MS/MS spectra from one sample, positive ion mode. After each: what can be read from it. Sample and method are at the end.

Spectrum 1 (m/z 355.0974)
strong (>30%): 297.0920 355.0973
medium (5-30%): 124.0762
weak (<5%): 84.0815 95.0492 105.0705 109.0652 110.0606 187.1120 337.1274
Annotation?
Formula candidates: C17H21Cl2N2O2+ (score 0.40, explains 80%). Low-mass fragments fit 124.0762 C7H10NO+. Retention time: 3.1 min.

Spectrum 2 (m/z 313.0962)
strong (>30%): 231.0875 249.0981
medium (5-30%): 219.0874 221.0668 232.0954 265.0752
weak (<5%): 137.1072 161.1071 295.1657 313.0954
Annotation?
Ion formula probably C12H17N4O4S+. Confidence 0.88. Retention time: 3.1 min.
Peak formulas, by exact mass: 161.1071 C10H13N2+; 219.0874 C10H11N4O2+ (loss of C2H6O2S); 221.0668 C9H9N4O3+ (loss of C3H8OS); 231.0875 C11H11N4O2+ (loss of CH6O2S); 232.0954 C11H12N4O2+•; 249.0981 C11H13N4O3+ (loss of CH4OS); 265.0752 C11H13N4O2S+ (loss of CH4O2); 313.0954 C12H17N4O4S+ precursor
Possible structures for C12H16N4O4S [M+H]+ (probability): 10% CS(=O)CC1NC(c2c[nH]c3c(=O)[nH]cnc23)C(O)C1O (in silico); 90% other

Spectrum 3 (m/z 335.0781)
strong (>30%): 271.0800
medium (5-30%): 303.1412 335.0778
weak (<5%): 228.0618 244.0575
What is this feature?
Ion formula probably C12H16N4NaO4S+. Another ion of the same compound would help confirm this. Confidence 0.86. Retention time: 3.1 min.
Peak formulas, by exact mass: 271.0800 C11H12N4NaO3+ (loss of CH4OS); 335.0778 C12H16N4NaO4S+ precursor

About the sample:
Source given for the study: environmental samples
Acquired on: Q Exactive
Study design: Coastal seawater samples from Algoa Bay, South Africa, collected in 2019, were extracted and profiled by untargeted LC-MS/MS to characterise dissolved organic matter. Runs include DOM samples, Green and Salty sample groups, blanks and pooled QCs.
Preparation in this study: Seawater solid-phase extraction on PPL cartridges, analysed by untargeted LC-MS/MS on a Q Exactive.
Extract: PPL solid-phase extraction
Material: coastal sea water DOM
Project: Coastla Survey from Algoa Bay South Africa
